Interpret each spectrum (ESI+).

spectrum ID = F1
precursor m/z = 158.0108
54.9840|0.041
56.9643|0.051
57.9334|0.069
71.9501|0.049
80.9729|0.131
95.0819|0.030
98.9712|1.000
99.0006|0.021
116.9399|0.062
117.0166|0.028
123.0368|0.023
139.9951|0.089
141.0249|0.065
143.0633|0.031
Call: Reads as inorganic or metal-containing ion. Retention 8 s.

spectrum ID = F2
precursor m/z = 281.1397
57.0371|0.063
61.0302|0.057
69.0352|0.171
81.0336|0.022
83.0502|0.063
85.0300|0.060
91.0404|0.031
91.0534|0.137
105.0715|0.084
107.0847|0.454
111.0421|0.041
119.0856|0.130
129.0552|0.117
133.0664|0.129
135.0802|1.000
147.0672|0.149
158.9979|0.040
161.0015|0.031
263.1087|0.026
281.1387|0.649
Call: By mass alone: 129.0552 C6H9O3+, 119.0856 C9H11+, 83.0502 C5H7O+. Candidate ion formulas, none certain: C15H22ClN2O+ 0.19. Retention 41 s.

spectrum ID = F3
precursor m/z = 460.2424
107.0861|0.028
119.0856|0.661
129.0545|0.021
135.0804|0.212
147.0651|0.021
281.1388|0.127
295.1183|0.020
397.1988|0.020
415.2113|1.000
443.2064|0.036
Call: By mass alone: 119.0856 C9H11+. Candidate ion formulas, none certain: C24H34N3O6+ 0.34; C22H39NO7P+ 0.13. Retention 49 s.

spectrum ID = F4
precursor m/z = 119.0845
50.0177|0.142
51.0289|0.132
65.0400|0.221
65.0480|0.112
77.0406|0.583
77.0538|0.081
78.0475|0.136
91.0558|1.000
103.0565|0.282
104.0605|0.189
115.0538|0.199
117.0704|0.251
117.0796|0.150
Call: By mass alone: 117.0704 C9H9+. Retention 51 s.

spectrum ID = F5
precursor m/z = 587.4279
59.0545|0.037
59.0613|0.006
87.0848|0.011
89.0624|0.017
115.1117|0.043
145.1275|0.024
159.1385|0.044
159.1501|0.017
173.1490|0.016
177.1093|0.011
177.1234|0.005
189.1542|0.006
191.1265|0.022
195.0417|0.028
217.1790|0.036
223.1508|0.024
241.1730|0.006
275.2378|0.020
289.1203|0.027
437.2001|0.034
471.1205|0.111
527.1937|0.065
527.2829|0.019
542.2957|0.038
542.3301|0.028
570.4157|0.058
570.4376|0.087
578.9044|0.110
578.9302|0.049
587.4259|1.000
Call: By mass alone: 159.1501 C8H19N2O+, 159.1385 C9H19O2+, 59.0613 C2H7N2+. Retention 62 s.

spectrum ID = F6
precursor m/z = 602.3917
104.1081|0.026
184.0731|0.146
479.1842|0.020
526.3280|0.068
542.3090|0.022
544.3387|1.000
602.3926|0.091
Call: Candidate ion formulas, none certain: C37H52N3O4+ 0.09. Retention 85 s.

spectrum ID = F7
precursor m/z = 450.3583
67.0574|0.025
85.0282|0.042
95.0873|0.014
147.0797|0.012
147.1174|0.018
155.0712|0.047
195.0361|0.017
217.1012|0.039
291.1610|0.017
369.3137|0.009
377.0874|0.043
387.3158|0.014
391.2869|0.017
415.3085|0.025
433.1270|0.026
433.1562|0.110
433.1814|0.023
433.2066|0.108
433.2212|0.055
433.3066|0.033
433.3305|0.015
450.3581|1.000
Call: Precursor loses C3H9N to 391.2869. By mass alone: 147.1174 C11H15+, 85.0282 C4H5O2+. Retention 97 s.

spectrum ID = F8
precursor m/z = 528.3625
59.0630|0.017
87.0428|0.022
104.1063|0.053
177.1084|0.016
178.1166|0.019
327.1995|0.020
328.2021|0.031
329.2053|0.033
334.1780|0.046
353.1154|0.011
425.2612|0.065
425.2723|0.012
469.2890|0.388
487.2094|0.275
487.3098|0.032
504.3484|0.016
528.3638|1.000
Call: Precursor loses C3H9N to 469.2890. By mass alone: 104.1063 C5H14NO+. Retention 119 s.

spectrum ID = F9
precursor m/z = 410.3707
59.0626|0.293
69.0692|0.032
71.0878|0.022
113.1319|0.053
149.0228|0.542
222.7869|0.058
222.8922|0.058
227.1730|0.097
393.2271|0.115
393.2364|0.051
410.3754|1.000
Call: By mass alone: 113.1319 C8H17+, 69.0692 C5H9+. Retention 130 s.

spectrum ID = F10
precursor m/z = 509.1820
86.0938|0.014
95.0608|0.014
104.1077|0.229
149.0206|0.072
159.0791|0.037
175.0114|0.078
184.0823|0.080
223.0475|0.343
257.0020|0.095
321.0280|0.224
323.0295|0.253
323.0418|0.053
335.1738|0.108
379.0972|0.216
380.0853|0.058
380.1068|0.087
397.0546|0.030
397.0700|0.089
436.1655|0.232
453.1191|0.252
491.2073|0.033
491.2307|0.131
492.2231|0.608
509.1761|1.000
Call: Precursor loses C4H8 to 453.1191. By mass alone: 104.1077 C5H14NO+. Retention 130 s.

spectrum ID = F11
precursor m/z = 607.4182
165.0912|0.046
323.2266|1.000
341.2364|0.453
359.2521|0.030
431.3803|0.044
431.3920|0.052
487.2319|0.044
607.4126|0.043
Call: The ion is C35H59O8+. This ion alone may not settle the call. Much of the strong signal is not assigned to this ion. Retention 195 s.

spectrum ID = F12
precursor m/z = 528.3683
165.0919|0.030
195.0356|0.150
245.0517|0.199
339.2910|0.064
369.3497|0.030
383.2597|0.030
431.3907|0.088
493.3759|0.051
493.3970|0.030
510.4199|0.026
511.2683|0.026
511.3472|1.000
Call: Candidate ion formulas, none certain: C29H54NO5S+ 0.10. Retention 221 s.

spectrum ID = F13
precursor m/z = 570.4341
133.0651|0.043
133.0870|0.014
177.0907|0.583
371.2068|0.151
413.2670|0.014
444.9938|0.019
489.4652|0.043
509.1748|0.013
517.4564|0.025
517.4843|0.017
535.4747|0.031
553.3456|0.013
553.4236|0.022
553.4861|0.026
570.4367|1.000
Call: Candidate ion formulas, none certain: C32H60NO7+ 0.42. Retention 250 s.

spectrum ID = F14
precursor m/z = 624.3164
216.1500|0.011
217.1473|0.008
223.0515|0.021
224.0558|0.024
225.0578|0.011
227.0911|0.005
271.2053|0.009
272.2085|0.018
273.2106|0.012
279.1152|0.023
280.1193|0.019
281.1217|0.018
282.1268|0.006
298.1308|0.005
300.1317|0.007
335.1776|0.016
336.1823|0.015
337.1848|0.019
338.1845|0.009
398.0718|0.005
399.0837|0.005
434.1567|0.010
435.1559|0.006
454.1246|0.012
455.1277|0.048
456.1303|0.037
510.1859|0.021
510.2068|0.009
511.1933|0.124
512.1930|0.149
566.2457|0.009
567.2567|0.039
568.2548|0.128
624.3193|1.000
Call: Precursor loses C4H8 to 568.2548. Candidate ion formulas, none certain: C35H46NO9+ 0.08. Retention 287 s.

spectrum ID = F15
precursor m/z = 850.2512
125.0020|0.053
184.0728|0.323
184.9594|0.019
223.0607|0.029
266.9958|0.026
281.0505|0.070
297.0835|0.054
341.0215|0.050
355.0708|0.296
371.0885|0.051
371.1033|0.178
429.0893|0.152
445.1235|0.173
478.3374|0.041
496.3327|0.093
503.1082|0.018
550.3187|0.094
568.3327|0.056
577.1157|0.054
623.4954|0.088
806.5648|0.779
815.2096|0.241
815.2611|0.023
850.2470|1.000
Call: Reads as siloxane background ion. A better scan would help confirm this. Retention 376 s.

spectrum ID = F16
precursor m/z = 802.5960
124.9992|0.026
184.0734|0.849 [C5H15NO4P+]
185.0794|0.040
186.0776|0.021
219.1741|0.116 [C15H23O+]
220.1768|0.030
478.3300|0.092 [C24H49NO6P+]
479.3218|0.055
526.3239|0.084
527.3281|0.058
674.4241|0.040
688.2643|0.022
758.5663|0.083 [C42H81NO8P+]
782.5664|1.000
783.5729|0.103 [C44H82NO8P+•]
784.5529|0.031
785.5494|0.040
Call: Tentative composition C44H85NO9P+. A better scan would help confirm this. Retention 381 s.

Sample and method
Organism: Homo sapiens
Material: serum
Treatment: aromatase inhibitor therapy
Method: positive mode
Time: 3 months
Clinical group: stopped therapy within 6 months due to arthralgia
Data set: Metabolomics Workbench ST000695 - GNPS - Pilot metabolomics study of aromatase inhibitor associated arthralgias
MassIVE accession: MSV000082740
